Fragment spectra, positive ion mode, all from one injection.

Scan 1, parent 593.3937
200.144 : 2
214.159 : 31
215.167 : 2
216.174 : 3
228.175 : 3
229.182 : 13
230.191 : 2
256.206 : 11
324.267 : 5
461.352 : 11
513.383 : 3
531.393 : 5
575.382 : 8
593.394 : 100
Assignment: No formula scored well. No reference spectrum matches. tR 511 s.

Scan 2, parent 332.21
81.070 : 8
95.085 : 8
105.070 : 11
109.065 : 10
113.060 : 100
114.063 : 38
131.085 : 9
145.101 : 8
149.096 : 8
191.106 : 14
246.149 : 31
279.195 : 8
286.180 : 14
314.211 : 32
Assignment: Fragments with one fitting formula: 131.085 C10H11+, 113.060 C6H9O2+, 109.065 C7H9O+, 105.070 C8H9+, 95.085 C7H11+, 81.070 C6H9+. No formula scored well. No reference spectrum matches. tR 513 s.

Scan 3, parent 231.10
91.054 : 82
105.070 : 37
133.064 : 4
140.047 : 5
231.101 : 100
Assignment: Fragments with one fitting formula: 105.070 C8H9+, 91.054 C7H7+. Often a marker: 91.054 (benzyl or tropylium); isomers are possible. No formula scored well. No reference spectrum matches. tR 513 s.

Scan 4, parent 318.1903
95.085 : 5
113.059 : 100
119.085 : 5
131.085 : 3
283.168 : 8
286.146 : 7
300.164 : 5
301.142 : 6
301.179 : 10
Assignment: Fragments with one fitting formula: 113.059 C6H9O2+. No formula scored well. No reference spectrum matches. tR 513 s.

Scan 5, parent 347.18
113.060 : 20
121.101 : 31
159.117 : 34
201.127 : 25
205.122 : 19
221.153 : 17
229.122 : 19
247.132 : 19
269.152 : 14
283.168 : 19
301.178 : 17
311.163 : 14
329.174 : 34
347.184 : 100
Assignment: Fragments with one fitting formula: 159.117 C12H15+, 121.101 C9H13+, 113.060 C6H9O2+. No formula scored well. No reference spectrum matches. tR 514 s.

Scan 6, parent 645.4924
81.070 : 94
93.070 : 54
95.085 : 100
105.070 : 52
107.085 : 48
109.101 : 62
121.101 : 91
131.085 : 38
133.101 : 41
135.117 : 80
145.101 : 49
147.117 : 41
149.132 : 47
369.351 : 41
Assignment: Fragments with one fitting formula: 149.132 C11H17+, 147.117 C11H15+, 135.117 C10H15+, 131.085 C10H11+, 121.101 C9H13+, 109.101 C8H13+, 107.085 C8H11+, 105.070 C8H9+, 95.085 C7H11+, 93.070 C7H9+, 81.070 C6H9+. No formula scored well. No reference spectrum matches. tR 516 s.

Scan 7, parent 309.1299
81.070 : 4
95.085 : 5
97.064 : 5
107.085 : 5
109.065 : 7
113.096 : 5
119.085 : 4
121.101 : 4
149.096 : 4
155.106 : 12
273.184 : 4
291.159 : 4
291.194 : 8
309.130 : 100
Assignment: Fragments with one fitting formula: 155.106 C9H15O2+, 149.096 C10H13O+, 121.101 C9H13+, 119.085 C9H11+, 113.096 C7H13O+, 109.065 C7H9O+, 107.085 C8H11+, 97.064 C6H9O+, 95.085 C7H11+, 81.070 C6H9+. No formula scored well. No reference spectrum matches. tR 518 s.

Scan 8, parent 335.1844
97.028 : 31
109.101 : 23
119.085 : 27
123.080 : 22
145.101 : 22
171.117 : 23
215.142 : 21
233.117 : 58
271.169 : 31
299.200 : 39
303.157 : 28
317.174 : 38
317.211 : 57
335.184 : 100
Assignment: Fragments with one fitting formula: 171.117 C13H15+, 123.080 C8H11O+, 119.085 C9H11+, 109.101 C8H13+, 97.028 C5H5O2+. No formula scored well. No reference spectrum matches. tR 519 s.

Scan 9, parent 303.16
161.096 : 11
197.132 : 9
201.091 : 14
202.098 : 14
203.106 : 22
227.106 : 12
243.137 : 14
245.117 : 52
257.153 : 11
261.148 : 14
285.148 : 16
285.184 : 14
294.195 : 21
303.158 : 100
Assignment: No formula scored well. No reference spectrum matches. tR 520 s.

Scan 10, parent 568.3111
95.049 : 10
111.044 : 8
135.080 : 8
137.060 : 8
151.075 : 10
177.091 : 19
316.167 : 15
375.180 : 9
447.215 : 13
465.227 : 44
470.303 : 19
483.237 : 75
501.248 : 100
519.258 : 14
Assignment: Fragments with one fitting formula: 137.060 C8H9O2+, 135.080 C9H11O+, 111.044 C6H7O2+, 95.049 C6H7O+. No formula scored well. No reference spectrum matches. tR 521 s.

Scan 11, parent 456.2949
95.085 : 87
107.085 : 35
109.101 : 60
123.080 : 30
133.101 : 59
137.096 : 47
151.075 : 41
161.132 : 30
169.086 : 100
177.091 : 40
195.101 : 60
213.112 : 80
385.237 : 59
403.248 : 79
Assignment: Fragments with one fitting formula: 161.132 C12H17+, 137.096 C9H13O+, 123.080 C8H11O+, 109.101 C8H13+, 107.085 C8H11+, 95.085 C7H11+. No formula scored well. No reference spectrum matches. tR 522 s.

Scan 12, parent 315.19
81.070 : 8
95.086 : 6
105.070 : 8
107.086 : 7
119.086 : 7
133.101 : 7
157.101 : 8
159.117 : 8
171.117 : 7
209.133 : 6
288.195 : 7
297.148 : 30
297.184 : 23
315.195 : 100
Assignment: Fragments with one fitting formula: 171.117 C13H15+, 159.117 C12H15+, 157.101 C12H13+, 119.086 C9H11+, 107.086 C8H11+, 105.070 C8H9+, 95.086 C7H11+, 81.070 C6H9+. No formula scored well. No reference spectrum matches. tR 525 s.

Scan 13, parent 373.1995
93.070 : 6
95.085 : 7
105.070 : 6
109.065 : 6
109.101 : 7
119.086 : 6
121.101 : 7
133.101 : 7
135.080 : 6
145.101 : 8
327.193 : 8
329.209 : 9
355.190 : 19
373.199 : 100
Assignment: Fragments with one fitting formula: 135.080 C9H11O+, 121.101 C9H13+, 119.086 C9H11+, 109.101 C8H13+, 109.065 C7H9O+, 105.070 C8H9+, 95.085 C7H11+, 93.070 C7H9+. No formula scored well. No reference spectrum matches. tR 525 s.

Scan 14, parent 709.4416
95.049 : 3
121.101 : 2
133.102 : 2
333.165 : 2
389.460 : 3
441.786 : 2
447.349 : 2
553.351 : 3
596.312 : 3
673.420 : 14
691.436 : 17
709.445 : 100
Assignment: Fragments with one fitting formula: 121.101 C9H13+, 95.049 C6H7O+. No formula scored well. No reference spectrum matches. tR 526 s.

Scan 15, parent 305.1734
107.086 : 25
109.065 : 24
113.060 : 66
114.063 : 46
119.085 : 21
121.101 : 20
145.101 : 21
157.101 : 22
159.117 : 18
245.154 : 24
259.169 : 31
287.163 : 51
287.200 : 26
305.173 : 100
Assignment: Fragments with one fitting formula: 159.117 C12H15+, 157.101 C12H13+, 121.101 C9H13+, 119.085 C9H11+, 113.060 C6H9O2+, 109.065 C7H9O+, 107.086 C8H11+. No formula scored well. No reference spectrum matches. tR 527 s.

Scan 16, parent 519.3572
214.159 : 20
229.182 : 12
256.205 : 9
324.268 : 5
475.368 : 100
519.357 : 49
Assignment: No formula scored well. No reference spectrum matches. tR 527 s.

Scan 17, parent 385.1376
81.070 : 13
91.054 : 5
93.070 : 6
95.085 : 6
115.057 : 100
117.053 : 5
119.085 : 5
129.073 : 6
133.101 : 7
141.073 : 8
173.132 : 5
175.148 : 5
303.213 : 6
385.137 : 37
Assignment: Fragments with one fitting formula: 173.132 C13H17+, 119.085 C9H11+, 95.085 C7H11+, 93.070 C7H9+, 81.070 C6H9+. No formula scored well. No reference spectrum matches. tR 529 s.

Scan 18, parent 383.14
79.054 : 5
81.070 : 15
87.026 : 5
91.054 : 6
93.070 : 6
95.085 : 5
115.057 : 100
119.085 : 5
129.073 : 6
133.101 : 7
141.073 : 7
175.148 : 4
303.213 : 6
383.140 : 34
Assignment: Fragments with one fitting formula: 119.085 C9H11+, 95.085 C7H11+, 93.070 C7H9+, 91.054 C7H7+, 81.070 C6H9+, 79.054 C6H7+. No formula scored well. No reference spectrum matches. tR 529 s.

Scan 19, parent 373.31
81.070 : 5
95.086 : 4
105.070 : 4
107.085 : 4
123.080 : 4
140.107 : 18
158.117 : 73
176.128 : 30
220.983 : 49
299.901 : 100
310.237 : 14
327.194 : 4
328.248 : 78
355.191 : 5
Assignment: Fragments with one fitting formula: 158.117 C8H16NO2+, 140.107 C8H14NO+. No formula scored well. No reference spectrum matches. tR 532 s.

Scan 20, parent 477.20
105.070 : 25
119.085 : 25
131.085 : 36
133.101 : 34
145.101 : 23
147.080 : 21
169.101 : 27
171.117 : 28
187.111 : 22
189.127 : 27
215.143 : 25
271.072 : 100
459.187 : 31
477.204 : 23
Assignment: Fragments with one fitting formula: 171.117 C13H15+, 169.101 C13H13+, 131.085 C10H11+, 119.085 C9H11+, 105.070 C8H9+. No formula scored well. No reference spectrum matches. tR 532 s.

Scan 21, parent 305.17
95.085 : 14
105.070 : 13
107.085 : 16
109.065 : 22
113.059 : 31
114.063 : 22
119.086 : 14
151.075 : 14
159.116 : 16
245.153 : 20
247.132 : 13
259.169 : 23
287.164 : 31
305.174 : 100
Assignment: Fragments with one fitting formula: 119.086 C9H11+, 113.059 C6H9O2+, 109.065 C7H9O+, 107.085 C8H11+, 105.070 C8H9+, 95.085 C7H11+. No formula scored well. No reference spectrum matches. tR 534 s.

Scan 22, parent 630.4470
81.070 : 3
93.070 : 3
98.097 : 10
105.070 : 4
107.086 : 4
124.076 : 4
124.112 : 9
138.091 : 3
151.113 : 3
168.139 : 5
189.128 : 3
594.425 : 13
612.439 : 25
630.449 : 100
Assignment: Fragments with one fitting formula: 168.139 C10H18NO+, 138.091 C8H12NO+, 124.112 C8H14N+, 124.076 C7H10NO+, 107.086 C8H11+, 105.070 C8H9+, 98.097 C6H12N+, 93.070 C7H9+, 81.070 C6H9+. No formula scored well. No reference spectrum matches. tR 536 s.

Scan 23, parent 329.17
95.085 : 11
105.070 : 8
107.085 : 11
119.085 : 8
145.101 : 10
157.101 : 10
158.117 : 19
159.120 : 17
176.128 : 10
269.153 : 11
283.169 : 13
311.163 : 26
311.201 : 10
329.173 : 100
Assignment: Fragments with one fitting formula: 158.117 C8H16NO2+, 157.101 C12H13+, 119.085 C9H11+, 107.085 C8H11+, 105.070 C8H9+, 95.085 C7H11+. No formula scored well. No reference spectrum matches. tR 537 s.

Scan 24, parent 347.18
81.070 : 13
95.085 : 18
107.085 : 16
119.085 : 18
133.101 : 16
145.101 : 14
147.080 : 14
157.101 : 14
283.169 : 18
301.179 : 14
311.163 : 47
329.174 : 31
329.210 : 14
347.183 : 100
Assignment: Fragments with one fitting formula: 157.101 C12H13+, 119.085 C9H11+, 107.085 C8H11+, 95.085 C7H11+, 81.070 C6H9+. No formula scored well. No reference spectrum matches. tR 538 s.

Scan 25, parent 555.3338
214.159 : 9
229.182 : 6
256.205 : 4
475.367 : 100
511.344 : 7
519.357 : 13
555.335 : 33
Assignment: No formula scored well. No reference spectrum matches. tR 539 s.

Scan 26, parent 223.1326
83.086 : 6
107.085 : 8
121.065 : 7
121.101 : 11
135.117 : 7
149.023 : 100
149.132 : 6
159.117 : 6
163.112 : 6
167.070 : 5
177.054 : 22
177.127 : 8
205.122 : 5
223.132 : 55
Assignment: Fragments with one fitting formula: 163.112 C11H15O+, 159.117 C12H15+, 149.132 C11H17+, 135.117 C10H15+, 121.101 C9H13+, 121.065 C8H9O+, 107.085 C8H11+, 83.086 C6H11+. No formula scored well. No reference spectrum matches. tR 541 s.

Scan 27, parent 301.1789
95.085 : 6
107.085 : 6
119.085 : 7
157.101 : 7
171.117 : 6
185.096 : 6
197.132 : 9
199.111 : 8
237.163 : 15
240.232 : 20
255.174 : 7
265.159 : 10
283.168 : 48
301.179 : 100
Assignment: Fragments with one fitting formula: 171.117 C13H15+, 157.101 C12H13+, 119.085 C9H11+, 107.085 C8H11+, 95.085 C7H11+. No formula scored well. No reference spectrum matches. tR 541 s.

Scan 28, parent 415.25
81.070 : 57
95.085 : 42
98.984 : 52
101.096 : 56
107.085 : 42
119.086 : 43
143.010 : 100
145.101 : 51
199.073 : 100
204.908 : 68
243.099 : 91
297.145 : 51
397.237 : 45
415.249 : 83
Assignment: Fragments with one fitting formula: 119.086 C9H11+, 107.085 C8H11+, 101.096 C6H13O+, 95.085 C7H11+, 81.070 C6H9+. No formula scored well. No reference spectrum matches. tR 541 s.

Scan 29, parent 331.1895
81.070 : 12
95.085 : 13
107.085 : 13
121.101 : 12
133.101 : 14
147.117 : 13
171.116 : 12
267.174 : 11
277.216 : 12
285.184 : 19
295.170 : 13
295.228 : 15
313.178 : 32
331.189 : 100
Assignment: Fragments with one fitting formula: 171.116 C13H15+, 147.117 C11H15+, 121.101 C9H13+, 107.085 C8H11+, 95.085 C7H11+, 81.070 C6H9+. No formula scored well. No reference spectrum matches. tR 542 s.
